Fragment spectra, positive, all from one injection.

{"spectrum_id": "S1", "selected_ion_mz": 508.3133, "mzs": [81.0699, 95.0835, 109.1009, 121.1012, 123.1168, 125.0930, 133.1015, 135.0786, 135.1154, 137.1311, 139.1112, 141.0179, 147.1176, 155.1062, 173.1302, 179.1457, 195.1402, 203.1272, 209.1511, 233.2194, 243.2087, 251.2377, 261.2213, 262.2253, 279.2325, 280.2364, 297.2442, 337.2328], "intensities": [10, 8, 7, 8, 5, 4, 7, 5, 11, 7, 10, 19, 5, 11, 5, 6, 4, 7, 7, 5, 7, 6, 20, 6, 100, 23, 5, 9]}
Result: Ion C24H46NO10+, likely [M+NH4]+ of C24H42O10; structure open. It comes off at 307 s.

{"spectrum_id": "S2", "selected_ion_mz": 491.2841, "mzs": [95.0846, 109.1006, 119.0843, 121.1018, 135.1174, 139.1085, 141.0183, 145.1019, 147.1178, 149.1295, 151.1100, 161.1280, 173.1305, 175.1444, 177.1635, 187.1479, 189.1592, 199.1460, 201.1636, 209.0772, 227.1782, 243.2114, 245.1942, 255.2120, 257.2286, 283.2412, 301.2519, 319.2639], "intensities": [8, 4, 4, 4, 10, 4, 11, 6, 5, 10, 3, 10, 9, 5, 7, 11, 5, 5, 14, 4, 7, 5, 4, 4, 13, 100, 70, 7], "ion": ["C7H11+", "", "", "", "C10H15+", "", "C6H5O4+", "", "", "", "", "", "", "", "C13H21+", "C14H19+", "", "", "C15H21+", "", "C17H23+", "", "", "", "", "C21H31+", "C21H33O+", ""]}
Result: Ion C24H43O10+, likely [M+H]+ of C24H42O10; structure open. Likely class: Fatty Acyls. This scan alone may not settle the call. Estimated probability 0.85. It comes off at 309 s.
Structure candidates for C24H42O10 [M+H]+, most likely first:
12-Hydroxy-13-O-glucuronoside-octadec-9Z-enoate, CCCCCC(O)C(CC=CCCCCCCCC(=O)O)OC1OC(C(=O)O)C(O)C(O)C1O, p=8%
12-O-Glucuronoside-13-hydroxyoctadec-9Z-enoate, CCCCCC(OC1OC(C(=O)O)C(O)C(O)C1O)C(O)CC=CCCCCCCCC(=O)O, p=8%
9-Hydroxy-10-O-glucuronoside-12Z-octadecenoate, CCCCCC=CCC(OC1OC(C(=O)O)C(O)C(O)C1O)C(O)CCCCCCCC(=O)O, p=7%
10-Hydroxy-octadec-12Z-enoate-9-glucuronide, CCCCCC=CCC(O)C(CCCCCCCC(=O)O)OC1OC(C(=O)O)C(O)C(O)C1O, p=3%
something else, p=74%

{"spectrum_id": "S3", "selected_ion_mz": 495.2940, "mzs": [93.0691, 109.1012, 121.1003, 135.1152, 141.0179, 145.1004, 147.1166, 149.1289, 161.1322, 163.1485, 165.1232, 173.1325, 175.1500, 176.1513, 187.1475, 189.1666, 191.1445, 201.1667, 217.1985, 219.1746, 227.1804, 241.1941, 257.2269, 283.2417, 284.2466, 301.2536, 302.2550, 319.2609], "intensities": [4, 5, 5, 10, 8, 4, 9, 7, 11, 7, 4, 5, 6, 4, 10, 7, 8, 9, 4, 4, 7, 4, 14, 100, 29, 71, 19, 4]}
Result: Tentative composition C27H43O8+. Another ion of the same compound would help confirm this. It comes off at 311 s.

{"spectrum_id": "S4", "selected_ion_mz": 593.3331, "mzs": [124.0751, 180.1014, 181.1049, 303.1702, 304.1742, 343.1660, 344.1720, 345.1758, 468.2516, 469.2536], "intensities": [8, 100, 12, 52, 11, 12, 10, 2, 10, 3], "ion": ["C7H10NO+", "C10H14NO2+", "", "C17H23N2O3+", "", "C22H21N3O+•", "C19H24N2O4+•", "", "C31H34NO3+", ""]}
Result: [M+H]+ of C33H44N4O6; best candidate, uncertain: Urobilinogen, CCC1=C(C)C(Cc2[nH]c(Cc3[nH]c(CC4NC(=O)C(C)=C4CC)c(C)c3CCC(=O)O)c(CCC(=O)O)c2C)NC1=O. Likely class: Tetrapyrroles and derivatives. Estimated probability 0.65. It comes off at 313 s.
Structure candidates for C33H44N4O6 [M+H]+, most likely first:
Urobilinogen, CCC1=C(C)C(Cc2[nH]c(Cc3[nH]c(CC4NC(=O)C(C)=C4CC)c(C)c3CCC(=O)O)c(CCC(=O)O)c2C)NC1=O, p=65%
CCC1=C(C)C(Cc2[nH]c(Cc3[nH]c(CC4NC(=O)C(CC)=C4C)c(C)c3CCC(=O)O)c(CCC(=O)O)c2C)NC1=O, p=6%
something else, p=29%

{"spectrum_id": "S5", "selected_ion_mz": 615.3135, "mzs": [146.0560, 148.0748, 163.0731, 202.0832, 203.0889, 313.1523, 314.1564, 315.1661, 323.1748, 325.1548, 326.1559, 328.1759, 490.2325, 615.3161], "intensities": [8, 5, 5, 59, 6, 100, 13, 22, 5, 64, 7, 5, 7, 26], "ion": ["C4H8N3O3+", "C9H10NO+", "C8H12NaO2+", "C10H13NNaO2+", "", "C16H22N2NaO3+", "", "", "C20H23N2O2+", "", "", "", "", "C33H44N4NaO6+ (precursor)"]}
Result: [M+Na]+ of C33H44N4O6, probably Urobilinogen, CCC1=C(C)C(Cc2[nH]c(Cc3[nH]c(CC4NC(=O)C(C)=C4CC)c(C)c3CCC(=O)O)c(CCC(=O)O)c2C)NC1=O. Likely class: Tetrapyrroles and derivatives. Estimated probability 0.72. It comes off at 319 s.
Structure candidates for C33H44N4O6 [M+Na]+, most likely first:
Urobilinogen, CCC1=C(C)C(Cc2[nH]c(Cc3[nH]c(CC4NC(=O)C(C)=C4CC)c(C)c3CCC(=O)O)c(CCC(=O)O)c2C)NC1=O, p=72%
CCC1=C(C)C(Cc2[nH]c(Cc3[nH]c(CC4NC(=O)C(CC)=C4C)c(C)c3CCC(=O)O)c(CCC(=O)O)c2C)NC1=O, p=8%
something else, p=20%

{"spectrum_id": "S6", "selected_ion_mz": 354.2851, "mzs": [87.0426, 89.0607, 101.0968, 103.0743, 104.0777, 107.0714, 119.0701, 121.0650, 163.1317, 165.0914, 175.1382, 227.1264], "intensities": [17, 7, 13, 100, 11, 6, 10, 9, 7, 11, 5, 5], "ion": ["", "", "", "C5H11O2+", "", "", "C5H11O3+", "C8H9O+", "C8H19O3+", "C10H13O2+", "", ""]}
Result: Ion C17H40NO6+, likely [M+NH4]+ of C17H36O6; structure open. Likely class: Organooxygen compounds. This scan alone may not settle the call. Estimated probability 0.88. It comes off at 353 s.
Structure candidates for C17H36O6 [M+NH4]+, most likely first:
CCCCOCCOCCOCOCCOCCOCCCC, p=38%
something else, p=62%

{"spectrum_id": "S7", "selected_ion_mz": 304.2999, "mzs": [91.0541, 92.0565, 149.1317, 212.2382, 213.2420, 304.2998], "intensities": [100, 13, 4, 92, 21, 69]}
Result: The ion is C21H38N+. This scan alone may not settle the call. It comes off at 386 s.

{"spectrum_id": "S8", "selected_ion_mz": 468.3901, "mzs": [89.0596, 133.0857, 177.1112, 195.1221, 239.1461, 283.1755], "intensities": [69, 100, 21, 7, 8, 42], "ion": ["", "", "", "C8H19O5+", "", ""]}
Result: Ion C24H54NO7+, likely [M+NH4]+ of C24H50O7; structure open. Likely class: Organooxygen compounds. Estimated probability 0.84. It comes off at 427 s.
Structure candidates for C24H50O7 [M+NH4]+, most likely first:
Hexaethylene glycol monododecyl ether, CCCCCCCCCCCCOCCOCCOCCOCCOCCOCCO, p=38%
CCCCCCCCCCC(C)OCCOCCOCCOCCOCCOCCO (in silico), p=5%
something else, p=57%

{"spectrum_id": "S9", "selected_ion_mz": 482.4053, "mzs": [89.0598, 90.0627, 109.1027, 133.0848, 134.0884, 151.0973, 177.1124, 178.1155, 195.1217, 221.1430, 239.1494, 283.1763, 284.1798], "intensities": [87, 5, 4, 100, 7, 5, 47, 7, 10, 4, 16, 61, 10], "ion": ["", "", "", "", "", "", "", "", "C8H19O5+", "", "", "", ""]}
Result: Ion C25H56NO7+, likely [M+NH4]+ of C25H52O7; structure open. Likely class: Organooxygen compounds. Estimated probability 0.88. It comes off at 448 s.
Structure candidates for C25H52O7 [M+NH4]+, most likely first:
CCCCCCCCCCCCCOCCOCCOCCOCCOCCOCCO, p=27%
CCCCCCCCCCCC(C)OCCOCCOCCOCCOCCOCCO (in silico), p=8%
something else, p=65%

{"spectrum_id": "S10", "selected_ion_mz": 654.3320, "mzs": [147.1163, 239.0467, 337.0230, 393.0857, 394.0901, 469.1175, 525.1801, 526.1833, 581.2422, 582.2457, 583.2482, 637.3048, 638.3089, 639.3115], "intensities": [2, 2, 12, 21, 4, 4, 26, 8, 100, 33, 6, 67, 25, 5], "ion": ["", "", "C11H15O8P2+", "C15H23O8P2+", "", "C21H27O8P2+", "C25H35O8P2+", "", "C29H43O8P2+ loss of C4H11N", "", "", "C33H51O8P2+ loss of NH3", "", ""]}
Result: Tentative composition C33H54NO8P2+. The call may need more than this one scan. Estimated probability 0.65. It comes off at 487 s.
Structure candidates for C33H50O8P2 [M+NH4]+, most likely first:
CC(C)(C)c1ccc(OP2(=O)OCC3(CO2)COP(=O)(Oc2ccc(C(C)(C)C)cc2C(C)(C)C)OC3)c(C(C)(C)C)c1, p=34%
something else, p=66%

{"spectrum_id": "S11", "selected_ion_mz": 637.3054, "mzs": [147.1162, 239.0472, 295.1090, 337.0236, 338.0267, 393.0867, 394.0907, 469.1179, 470.1226, 525.1801, 526.1839, 581.2430, 582.2466, 583.2485, 637.3044], "intensities": [8, 4, 2, 31, 4, 37, 5, 7, 2, 37, 10, 100, 33, 6, 30], "ion": ["C11H15+", "", "", "C11H15O8P2+", "", "C15H23O8P2+", "", "C21H27O8P2+", "", "C25H35O8P2+", "", "C29H43O8P2+ loss of C4H8", "", "", "C33H51O8P2+ (precursor)"]}
Result: Tentative composition C33H51O8P2+. Estimated probability 0.58. It comes off at 487 s.
Structure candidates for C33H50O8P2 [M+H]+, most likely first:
CC(C)(C)c1ccc(OP2(=O)OCC3(CO2)COP(=O)(Oc2ccc(C(C)(C)C)cc2C(C)(C)C)OC3)c(C(C)(C)C)c1, p=47%
something else, p=53%

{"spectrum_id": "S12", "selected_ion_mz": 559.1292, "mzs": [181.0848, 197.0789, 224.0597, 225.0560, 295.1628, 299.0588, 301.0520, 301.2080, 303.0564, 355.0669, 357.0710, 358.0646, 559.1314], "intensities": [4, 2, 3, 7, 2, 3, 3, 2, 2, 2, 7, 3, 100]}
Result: Reads as siloxane background ion. This scan alone may not settle the call. Estimated probability 0.92. It comes off at 496 s.

{"spectrum_id": "S13", "selected_ion_mz": 338.3417, "mzs": [69.0702, 81.0698, 83.0860, 93.0691, 95.0859, 97.0644, 97.1012, 100.0756, 107.0842, 109.1013, 111.0803, 111.1168, 114.0902, 121.1012, 125.0948, 128.1060, 135.1164, 139.1104, 142.1228, 149.1331, 153.1277, 156.1384, 163.1481, 177.1625, 296.3340, 303.3059, 321.3166, 338.3410], "intensities": [33, 29, 66, 37, 55, 37, 92, 69, 43, 40, 40, 36, 49, 86, 39, 41, 100, 29, 34, 81, 21, 20, 35, 25, 18, 49, 49, 76], "ion": ["C5H9+", "C6H9+", "C6H11+", "C7H9+", "C7H11+", "C6H9O+", "C7H13+", "C5H10NO+", "", "C8H13+", "C7H11O+", "C8H15+", "C6H12NO+", "C9H13+", "C8H13O+", "C7H14NO+", "C10H15+", "C9H15O+", "C8H16NO+", "", "C10H17O+", "C9H18NO+", "C12H19+", "C13H21+", "", "", "", "C22H44NO+ (precursor)"]}
Result: A weak lead: FA 22:1 amide, C22H43NO, [M+H]+. Estimated probability 0.50. It comes off at 548 s.

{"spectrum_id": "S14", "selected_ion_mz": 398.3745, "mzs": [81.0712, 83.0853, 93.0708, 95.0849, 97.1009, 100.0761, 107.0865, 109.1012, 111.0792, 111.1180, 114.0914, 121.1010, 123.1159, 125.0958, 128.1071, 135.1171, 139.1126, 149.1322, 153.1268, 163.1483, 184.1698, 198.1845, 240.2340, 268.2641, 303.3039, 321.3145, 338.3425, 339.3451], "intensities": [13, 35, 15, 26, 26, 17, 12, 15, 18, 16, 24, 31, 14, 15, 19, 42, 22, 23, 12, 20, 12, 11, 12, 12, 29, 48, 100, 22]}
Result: Small ions: 163.1483 C12H19+, 153.1268 C10H17O+, 149.1322 C11H17+, 135.1171 C10H15+, 128.1071 C7H14NO+, 125.0958 C8H13O+, 123.1159 C9H15+, 121.1010 C9H13+, 114.0914 C6H12NO+, 109.1012 C8H13+, 100.0761 C5H10NO+, 97.1009 C7H13+, 95.0849 C7H11+, 83.0853 C6H11+. Formula: undetermined. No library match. It comes off at 548 s.

{"spectrum_id": "S15", "selected_ion_mz": 934.6448, "mzs": [219.1740, 259.1696, 415.1743, 416.1786, 471.2376, 472.2393, 473.2452, 527.3010, 528.3050, 563.2278, 581.2396, 582.2405, 583.3652, 584.3719, 619.2881, 620.2864, 637.3014, 638.3070, 639.4250, 640.4308, 675.3514, 676.3557, 693.3619, 694.3663, 731.4161, 732.4209, 749.4280, 750.4316], "intensities": [22, 15, 89, 24, 93, 21, 7, 100, 42, 20, 43, 19, 30, 7, 17, 7, 55, 17, 17, 10, 17, 7, 36, 19, 22, 11, 35, 13], "ion": ["C15H23O+", "C17H23O2+", "C23H27O7+", "", "C27H35O7+", "", "", "", "", "", "", "", "C38H49NO4+•", "C38H50NO4+", "", "", "C36H45O10+", "", "C39H59O7+", "", "", "", "C40H53O10+", "", "", "", "", ""]}
Result: Tentative composition C56H88NO10+. Estimated probability 0.48. It comes off at 564 s.

{"spectrum_id": "S16", "selected_ion_mz": 444.3317, "mzs": [89.0609, 107.0849, 121.0643, 123.0413, 133.0847, 137.0579, 147.0779, 165.0900, 181.0823, 197.0793, 233.1905, 277.2172, 315.1796, 444.3358], "intensities": [38, 42, 53, 85, 51, 60, 34, 100, 37, 57, 47, 69, 89, 96], "ion": ["", "C8H11+", "C8H9O+", "", "", "", "", "C10H13O2+", "", "C10H13O4+", "", "", "C16H27O6+", "C24H46NO6+ (precursor)"]}
Result: Ion C24H46NO6+, likely [M+NH4]+ of C24H42O6; structure open. Estimated probability 0.88. It comes off at 608 s.
Structure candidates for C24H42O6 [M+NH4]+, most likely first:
CC(C)(C)CC(C)(C)c1ccc(OCCOCCOCCOCCOCCO)cc1, p=27%
CCCCCCCCc1ccc(OCCOCCOCCOCCOCCO)cc1, p=4%
something else, p=69%

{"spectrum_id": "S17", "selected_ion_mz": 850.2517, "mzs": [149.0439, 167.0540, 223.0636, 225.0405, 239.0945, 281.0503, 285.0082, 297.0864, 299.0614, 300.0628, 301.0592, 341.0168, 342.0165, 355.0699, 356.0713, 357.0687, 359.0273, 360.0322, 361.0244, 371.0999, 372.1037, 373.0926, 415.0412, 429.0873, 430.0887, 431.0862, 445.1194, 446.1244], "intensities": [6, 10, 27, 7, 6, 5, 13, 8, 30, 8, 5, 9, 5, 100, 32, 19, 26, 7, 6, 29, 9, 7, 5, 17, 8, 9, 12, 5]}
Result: Reads as siloxane background ion. Estimated probability 0.95. It comes off at 610 s.

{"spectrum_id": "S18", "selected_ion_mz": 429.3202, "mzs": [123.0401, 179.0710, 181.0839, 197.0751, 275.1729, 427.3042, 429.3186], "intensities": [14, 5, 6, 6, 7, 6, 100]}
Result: Tentative composition C24H45O6+. This scan alone may not settle the call. It comes off at 614 s.

{"spectrum_id": "S19", "selected_ion_mz": 400.3063, "mzs": [89.0620, 93.0725, 109.1012, 121.0640, 122.0658, 123.0412, 133.0858, 137.0611, 147.0799, 149.0950, 165.0906, 166.0951, 181.0845, 183.1030, 191.1099, 197.0794, 207.0997, 233.1881, 237.1185, 251.1236, 267.1203, 271.1537], "intensities": [13, 22, 13, 100, 10, 22, 22, 11, 9, 10, 56, 11, 14, 9, 10, 12, 13, 25, 9, 11, 17, 19], "ion": ["", "", "C8H13+", "C8H9O+", "", "", "", "", "C10H11O+", "C10H13O+", "C10H13O2+", "", "C10H13O3+", "", "", "C10H13O4+", "", "", "", "", "", "C14H23O5+"]}
Result: [M+NH4]+ of C22H38O5; best candidate, uncertain: Triton X-45(n=4), CC(C)(C)CC(C)(C)c1ccc(OCCOCCOCCOCCO)cc1. Estimated probability 0.64. It comes off at 625 s.
Structure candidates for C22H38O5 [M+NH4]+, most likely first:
Triton X-45(n=4), CC(C)(C)CC(C)(C)c1ccc(OCCOCCOCCOCCO)cc1, p=64%
something else, p=36%

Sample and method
Species: Homo sapiens
Mass spectrometer: maXis
Treatment: storage in fridge for 24 hours
Material: urine
Dataset: Urine Storage Study 5.16.22
